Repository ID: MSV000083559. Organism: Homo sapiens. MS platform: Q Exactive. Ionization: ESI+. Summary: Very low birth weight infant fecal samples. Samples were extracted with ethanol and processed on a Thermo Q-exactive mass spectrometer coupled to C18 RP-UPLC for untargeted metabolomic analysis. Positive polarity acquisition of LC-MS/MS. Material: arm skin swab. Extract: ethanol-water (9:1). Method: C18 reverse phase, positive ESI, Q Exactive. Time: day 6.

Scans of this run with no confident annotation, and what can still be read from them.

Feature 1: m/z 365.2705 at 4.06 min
57.070 : 9 C4H9+; 69.070 : 10 C5H9+; 71.086 : 16 C5H11+; 81.070 : 16 C6H9+; 93.070 : 15 C7H9+; 95.049 : 9 C6H7O+; 95.086 : 18 C7H11+; 97.101 : 9 C7H13+; 99.044 : 8 C5H7O2+; 99.081 : 15 C6H11O+; 107.086 : 13 C8H11+; 109.102 : 15 C8H13+; 111.081 : 8 C7H11O+; 119.086 : 8 C9H11+; 121.101 : 13 C9H13+; 125.096 : 10 C8H13O+; 133.101 : 8 C10H13+; 135.080 : 9 C9H11O+; 147.117 : 10 C11H15+; 249.147 : 15; 265.141 : 12; 365.268 : 100 precursor
Interpretation: Best ion formula, uncertain: C22H37O4+. A better scan would help confirm this.

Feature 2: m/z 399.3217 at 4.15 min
70.066 : 49 C4H8N+; 81.070 : 2; 95.085 : 2; 112.076 : 100 C6H10NO+; 113.079 : 6; 115.087 : 9 C5H11N2O+; 116.071 : 3; 129.102 : 11 C6H13N2O+; 157.097 : 3; 175.108 : 67 C7H15N2O3+; 176.112 : 4; 339.300 : 4; 381.312 : 3; 399.323 : 2 precursor
Interpretation: Likely formula C22H42N2O4 ([M+H]+, ion C22H43N2O4+). Likely class: Carboxylic acids and derivatives.
Possible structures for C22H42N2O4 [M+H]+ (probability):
- CCCCCCCCCCCCCCC(=O)NC(CCCNC(C)=O)C(=O)O (in silico): 8%
- CCCCCCCCCCCCCCC(=O)NCCCC(NC(C)=O)C(=O)O (in silico): 6%
- not listed: 86%

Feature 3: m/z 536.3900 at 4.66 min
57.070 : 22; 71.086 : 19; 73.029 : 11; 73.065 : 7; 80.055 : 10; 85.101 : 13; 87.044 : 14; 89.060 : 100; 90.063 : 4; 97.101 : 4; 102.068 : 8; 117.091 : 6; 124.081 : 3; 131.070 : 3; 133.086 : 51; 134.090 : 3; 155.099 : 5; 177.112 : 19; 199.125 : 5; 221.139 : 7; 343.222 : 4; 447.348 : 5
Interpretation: Small ions: 89.060 C4H9O2+, 87.044 C4H7O2+, 85.101 C6H13+, 73.065 C4H9O+, 73.029 C3H5O2+, 71.086 C5H11+, 57.070 C4H9+. Possible markers: 89.060 (polyethylene glycol unit).

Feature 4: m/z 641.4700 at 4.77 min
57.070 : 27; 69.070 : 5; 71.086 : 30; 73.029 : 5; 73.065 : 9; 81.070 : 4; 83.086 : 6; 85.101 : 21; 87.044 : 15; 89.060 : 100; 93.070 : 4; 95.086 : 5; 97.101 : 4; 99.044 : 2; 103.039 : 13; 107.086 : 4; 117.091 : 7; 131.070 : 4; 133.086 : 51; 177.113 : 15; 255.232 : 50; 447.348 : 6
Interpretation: Small ions: 103.039 C4H7O3+, 89.060 C4H9O2+, 87.044 C4H7O2+, 85.101 C6H13+, 83.086 C6H11+, 71.086 C5H11+, 57.070 C4H9+. Possible markers: 89.060 (polyethylene glycol unit).

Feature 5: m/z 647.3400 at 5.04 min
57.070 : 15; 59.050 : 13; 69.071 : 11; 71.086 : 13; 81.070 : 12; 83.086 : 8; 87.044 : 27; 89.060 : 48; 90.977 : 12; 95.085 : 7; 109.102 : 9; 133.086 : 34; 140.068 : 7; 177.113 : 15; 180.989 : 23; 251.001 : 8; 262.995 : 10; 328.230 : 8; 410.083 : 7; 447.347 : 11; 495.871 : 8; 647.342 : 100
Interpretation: Small ions: 133.086 C6H13O3+, 109.102 C8H13+, 95.085 C7H11+, 89.060 C4H9O2+, 87.044 C4H7O2+, 83.086 C6H11+, 81.070 C6H9+, 71.086 C5H11+, 69.071 C5H9+, 59.050 C3H7O+, 57.070 C4H9+. Possible markers: 133.086 (polyethylene glycol unit), 89.060 (polyethylene glycol unit).

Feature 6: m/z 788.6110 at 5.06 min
57.070 : 12 C4H9+; 59.050 : 100 C3H7O+; 60.053 : 3; 89.060 : 4; 101.096 : 3; 115.112 : 17 C7H15O+; 117.091 : 10 C6H13O2+; 173.154 : 26 C10H21O2+; 174.158 : 2; 447.348 : 2
Interpretation: Likely formula C40H82O13 ([M+NH4]+, ion C40H86NO13+). Likely class: Organooxygen compounds.
Possible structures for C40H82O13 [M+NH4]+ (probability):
- CCCCOCC(C)OCC(C)OCC(C)OCC(C)OCC(C)OCC(C)OCC(C)OCC(C)OCC(C)OCC(C)OCC(C)OCC(C)O: 40%
- CCCCOC(C)COC(C)COC(C)COC(C)COC(C)COC(C)COC(C)COC(C)COC(C)COC(C)COC(C)COC(C)CO: 26%
- not listed: 34%

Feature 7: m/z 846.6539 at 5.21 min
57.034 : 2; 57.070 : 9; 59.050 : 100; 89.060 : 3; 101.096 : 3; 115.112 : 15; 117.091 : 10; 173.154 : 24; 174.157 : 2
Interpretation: Small ions: 59.050 C3H7O+, 57.070 C4H9+.

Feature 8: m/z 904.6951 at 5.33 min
57.034 : 2; 57.070 : 8 C4H9+; 59.050 : 100 C3H7O+; 60.053 : 2; 101.096 : 2; 115.112 : 16 C7H15O+; 117.091 : 9 C6H13O2+; 173.154 : 22 C10H21O2+; 231.196 : 2; 447.350 : 2
Interpretation: Best ion formula, uncertain: C46H98NO15+.
Possible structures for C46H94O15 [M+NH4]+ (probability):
- CCCCOCC(C)OCC(C)OCC(C)OCC(C)OCC(C)OCC(C)OCC(C)OCC(C)OCC(C)OCC(C)OCC(C)OCC(C)OCC(C)OCC(C)O: 30%
- CCCCOC(C)COC(C)COC(C)COC(C)COC(C)COC(C)COC(C)COC(C)COC(C)COC(C)COC(C)COC(C)COC(C)COC(C)CO: 16%
- not listed: 54%

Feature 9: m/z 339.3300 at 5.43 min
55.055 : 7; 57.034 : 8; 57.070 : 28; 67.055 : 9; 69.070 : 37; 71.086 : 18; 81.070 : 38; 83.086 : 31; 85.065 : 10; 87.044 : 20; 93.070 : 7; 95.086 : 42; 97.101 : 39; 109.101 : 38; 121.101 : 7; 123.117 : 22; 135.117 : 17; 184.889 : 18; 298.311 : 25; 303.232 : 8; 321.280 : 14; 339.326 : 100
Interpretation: Small ions: 135.117 C10H15+, 123.117 C9H15+, 121.101 C9H13+, 109.101 C8H13+, 97.101 C7H13+, 95.086 C7H11+, 93.070 C7H9+, 87.044 C4H7O2+, 83.086 C6H11+, 81.070 C6H9+, 71.086 C5H11+, 69.070 C5H9+, 67.055 C5H7+, 57.070 C4H9+, 57.034 C3H5O+, 55.055 C4H7+.

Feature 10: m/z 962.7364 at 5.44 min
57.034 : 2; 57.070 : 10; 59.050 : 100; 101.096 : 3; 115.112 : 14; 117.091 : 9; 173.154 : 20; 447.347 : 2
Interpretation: Small ions: 59.050 C3H7O+, 57.070 C4H9+.

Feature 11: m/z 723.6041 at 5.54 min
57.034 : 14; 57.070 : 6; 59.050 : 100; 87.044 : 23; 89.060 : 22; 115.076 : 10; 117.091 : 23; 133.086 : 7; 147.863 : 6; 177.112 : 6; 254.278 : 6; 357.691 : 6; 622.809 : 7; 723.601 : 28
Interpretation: Ranked ion formulas (unconfirmed): C44H84O5P+ (80% of fragment height); C46H79N2O4+ (80% of fragment height). Small ions: 89.060 C4H9O2+, 87.044 C4H7O2+, 59.050 C3H7O+, 57.070 C4H9+, 57.034 C3H5O+. Possible markers: 89.060 (polyethylene glycol unit).

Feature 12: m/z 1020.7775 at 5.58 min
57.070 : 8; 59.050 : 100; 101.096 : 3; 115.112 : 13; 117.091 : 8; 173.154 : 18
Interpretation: Small ions: 59.050 C3H7O+, 57.070 C4H9+.

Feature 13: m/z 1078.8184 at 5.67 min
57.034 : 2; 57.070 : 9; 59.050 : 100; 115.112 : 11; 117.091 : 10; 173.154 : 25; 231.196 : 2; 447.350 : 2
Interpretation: Small ions: 59.050 C3H7O+, 57.070 C4H9+.

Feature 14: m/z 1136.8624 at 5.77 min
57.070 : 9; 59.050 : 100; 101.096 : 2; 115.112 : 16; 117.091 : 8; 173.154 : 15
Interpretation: Small ions: 59.050 C3H7O+, 57.070 C4H9+.

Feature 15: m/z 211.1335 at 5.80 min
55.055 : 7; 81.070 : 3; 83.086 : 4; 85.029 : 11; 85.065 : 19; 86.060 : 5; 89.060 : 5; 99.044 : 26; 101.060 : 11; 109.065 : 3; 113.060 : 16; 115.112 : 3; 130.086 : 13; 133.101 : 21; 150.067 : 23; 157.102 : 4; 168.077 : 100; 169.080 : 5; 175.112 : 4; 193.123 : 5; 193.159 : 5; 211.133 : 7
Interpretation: Likely formula C12H18O3 ([M+H]+, ion C12H19O3+).
